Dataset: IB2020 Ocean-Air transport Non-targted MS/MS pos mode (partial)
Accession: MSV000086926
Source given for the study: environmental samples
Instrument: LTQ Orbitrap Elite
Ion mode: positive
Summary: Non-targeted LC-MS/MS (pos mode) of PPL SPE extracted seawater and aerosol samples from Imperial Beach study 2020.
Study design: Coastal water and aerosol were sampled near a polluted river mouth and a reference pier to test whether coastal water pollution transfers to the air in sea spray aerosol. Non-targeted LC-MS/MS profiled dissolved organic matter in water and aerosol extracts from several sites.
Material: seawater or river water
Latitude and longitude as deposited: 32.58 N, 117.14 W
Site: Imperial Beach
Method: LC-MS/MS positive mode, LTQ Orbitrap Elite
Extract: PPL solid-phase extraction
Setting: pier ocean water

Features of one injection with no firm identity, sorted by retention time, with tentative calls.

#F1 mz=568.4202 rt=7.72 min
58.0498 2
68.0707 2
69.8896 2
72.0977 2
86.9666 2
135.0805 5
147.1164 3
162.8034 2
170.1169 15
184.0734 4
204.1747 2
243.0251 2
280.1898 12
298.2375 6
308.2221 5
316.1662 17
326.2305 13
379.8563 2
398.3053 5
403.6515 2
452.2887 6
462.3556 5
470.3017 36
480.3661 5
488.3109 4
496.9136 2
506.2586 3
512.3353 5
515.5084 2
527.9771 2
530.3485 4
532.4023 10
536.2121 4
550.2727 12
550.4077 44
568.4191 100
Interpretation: Losses from the precursor: H2O to 550.4077. Tentative composition C32H58NO7+. A better scan would help confirm this.

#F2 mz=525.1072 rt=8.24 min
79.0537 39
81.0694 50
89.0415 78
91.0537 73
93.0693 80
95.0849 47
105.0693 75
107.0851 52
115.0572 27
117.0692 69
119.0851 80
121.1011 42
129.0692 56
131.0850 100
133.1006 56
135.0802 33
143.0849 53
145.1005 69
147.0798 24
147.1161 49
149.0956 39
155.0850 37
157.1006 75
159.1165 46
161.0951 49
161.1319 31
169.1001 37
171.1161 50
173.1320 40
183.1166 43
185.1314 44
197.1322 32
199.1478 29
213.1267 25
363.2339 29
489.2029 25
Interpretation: By mass alone: 157.1006 C12H13+, 145.1005 C11H13+, 131.0850 C10H11+, 119.0851 C9H11+, 117.0692 C9H9+, 105.0693 C8H9+, 93.0693 C7H9+, 91.0537 C7H7+. Commonly read as 91.0537 (benzyl or tropylium), though other structures fit. Ranked ion formulas (unconfirmed): C19H25O17+ (score 0.82, explains 94%). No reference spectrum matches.

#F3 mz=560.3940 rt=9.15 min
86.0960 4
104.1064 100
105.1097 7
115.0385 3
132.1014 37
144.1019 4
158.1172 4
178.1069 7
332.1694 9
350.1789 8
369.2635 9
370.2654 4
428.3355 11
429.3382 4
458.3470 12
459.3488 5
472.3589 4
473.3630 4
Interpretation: By mass alone: 132.1014 C6H14NO2+, 104.1064 C5H14NO+. Commonly read as 104.1064 (choline), though other structures fit. Ranked ion formulas (unconfirmed): C33H54NO6+ (score 0.73, explains 74%). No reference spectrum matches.

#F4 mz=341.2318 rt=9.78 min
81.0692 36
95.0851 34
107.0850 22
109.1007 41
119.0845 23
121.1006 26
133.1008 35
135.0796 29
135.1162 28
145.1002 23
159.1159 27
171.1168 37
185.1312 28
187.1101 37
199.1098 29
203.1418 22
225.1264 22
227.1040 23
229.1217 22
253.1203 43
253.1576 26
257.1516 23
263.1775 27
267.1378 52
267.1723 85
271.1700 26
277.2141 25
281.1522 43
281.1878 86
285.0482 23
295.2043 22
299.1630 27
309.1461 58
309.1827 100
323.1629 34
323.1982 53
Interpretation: Losses from the precursor: CH2O2 + H2O to 277.2141. Tentative composition C19H33O5+.

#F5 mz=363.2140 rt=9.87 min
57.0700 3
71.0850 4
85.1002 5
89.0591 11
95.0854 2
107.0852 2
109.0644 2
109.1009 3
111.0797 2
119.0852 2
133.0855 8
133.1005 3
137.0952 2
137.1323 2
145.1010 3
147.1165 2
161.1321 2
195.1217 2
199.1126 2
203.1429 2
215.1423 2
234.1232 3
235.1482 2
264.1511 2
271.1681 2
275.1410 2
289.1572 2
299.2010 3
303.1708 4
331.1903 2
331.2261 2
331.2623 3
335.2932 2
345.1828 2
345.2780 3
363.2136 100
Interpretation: By mass alone: 145.1010 C11H13+, 133.1005 C10H13+, 133.0855 C6H13O3+, 109.1009 C8H13+, 95.0854 C7H11+, 89.0591 C4H9O2+, 71.0850 C5H11+, 57.0700 C4H9+. Commonly read as 133.0855 (polyethylene glycol unit), 89.0591 (polyethylene glycol unit), though other structures fit. No formula scored well. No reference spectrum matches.

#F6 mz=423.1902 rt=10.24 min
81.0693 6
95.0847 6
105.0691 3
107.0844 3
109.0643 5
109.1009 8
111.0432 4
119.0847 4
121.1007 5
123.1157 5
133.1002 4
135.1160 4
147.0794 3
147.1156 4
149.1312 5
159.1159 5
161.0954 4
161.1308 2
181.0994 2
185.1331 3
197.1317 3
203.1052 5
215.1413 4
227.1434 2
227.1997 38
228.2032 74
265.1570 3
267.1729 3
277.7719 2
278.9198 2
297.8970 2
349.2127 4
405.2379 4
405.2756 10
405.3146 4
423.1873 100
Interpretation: By mass alone: 159.1159 C12H15+, 133.1002 C10H13+, 123.1157 C9H15+, 121.1007 C9H13+, 109.1009 C8H13+, 109.0643 C7H9O+, 95.0847 C7H11+, 81.0693 C6H9+. No formula scored well. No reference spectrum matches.

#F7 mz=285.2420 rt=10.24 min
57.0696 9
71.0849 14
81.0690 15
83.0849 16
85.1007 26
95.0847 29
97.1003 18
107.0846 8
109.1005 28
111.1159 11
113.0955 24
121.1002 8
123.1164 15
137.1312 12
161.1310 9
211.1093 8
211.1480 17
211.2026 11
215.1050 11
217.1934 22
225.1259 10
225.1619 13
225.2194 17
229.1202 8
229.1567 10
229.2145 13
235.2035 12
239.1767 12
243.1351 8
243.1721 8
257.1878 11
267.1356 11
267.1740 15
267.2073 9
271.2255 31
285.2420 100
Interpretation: Losses from the precursor: C2H4O2 to 225.2194. Assigned ions: 271.2255 C16H31O3+, 217.1934 C16H25+, 113.0955 C7H13O+, 109.1005 C8H13+, 95.0847 C7H11+, 85.1007 C6H13+. Tentative composition C17H33O3+. Estimated probability 0.79.

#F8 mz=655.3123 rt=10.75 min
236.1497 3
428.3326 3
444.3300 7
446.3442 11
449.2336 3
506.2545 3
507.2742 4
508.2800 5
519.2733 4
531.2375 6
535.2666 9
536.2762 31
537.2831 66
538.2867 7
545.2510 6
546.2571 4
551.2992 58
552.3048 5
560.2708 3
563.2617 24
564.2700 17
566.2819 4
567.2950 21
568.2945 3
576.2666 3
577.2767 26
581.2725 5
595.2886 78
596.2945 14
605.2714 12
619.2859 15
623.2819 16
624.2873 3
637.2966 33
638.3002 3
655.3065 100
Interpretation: Losses from the precursor: C2H4O2 to 595.2886. Peaks explained: 595.2886 C35H39N4O5+, 536.2762 C35H38NO4+. Ion C37H43N4O7+, likely [M+H]+ of C37H42N4O7; structure open. Estimated probability 0.89.
Structure candidates for C37H42N4O7 [M+H]+, most likely first: 7% C=Cc1c2[nH]c(c1C)C=C1NC(=C(C(=O)C(=O)OC)c3[nH]c(c(C)c3C(=O)OC)C=c3[nH]c(c(C)c3CC)=C2)C(CCC(=O)OC)C1C | 6% C=Cc1c(C)c2cc3[nH]c(cc4nc(c(CC(=O)OC)c5nc(cc1[nH]2)C(C)=C5C(=O)OC)C(CCC(=O)OC)C4C)c(C)c3CCO | 87% other

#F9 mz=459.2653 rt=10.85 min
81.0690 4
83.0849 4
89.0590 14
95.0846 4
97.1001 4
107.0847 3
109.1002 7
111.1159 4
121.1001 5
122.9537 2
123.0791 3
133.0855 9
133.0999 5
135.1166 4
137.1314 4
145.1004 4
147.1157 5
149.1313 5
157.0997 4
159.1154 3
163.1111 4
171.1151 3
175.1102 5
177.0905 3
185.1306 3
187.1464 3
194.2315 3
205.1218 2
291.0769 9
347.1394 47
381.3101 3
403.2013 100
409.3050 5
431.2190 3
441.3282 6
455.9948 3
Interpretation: Losses from the precursor: C4H8 to 403.2013. By mass alone: 149.1313 C11H17+, 147.1157 C11H15+, 133.0855 C6H13O3+, 109.1002 C8H13+, 89.0590 C4H9O2+. Ranked ion formulas (unconfirmed): C27H40O4P+ (score 0.31, explains 81%). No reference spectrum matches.

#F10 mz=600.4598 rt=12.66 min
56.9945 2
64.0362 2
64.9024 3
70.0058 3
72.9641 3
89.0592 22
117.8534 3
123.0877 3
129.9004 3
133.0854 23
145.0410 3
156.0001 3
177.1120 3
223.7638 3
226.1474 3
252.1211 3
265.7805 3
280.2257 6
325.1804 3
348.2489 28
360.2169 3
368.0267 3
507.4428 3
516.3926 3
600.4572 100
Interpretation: By mass alone: 133.0854 C6H13O3+, 89.0592 C4H9O2+. Commonly read as 133.0854 (polyethylene glycol unit), 89.0592 (polyethylene glycol unit), though other structures fit. No formula scored well. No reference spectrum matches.
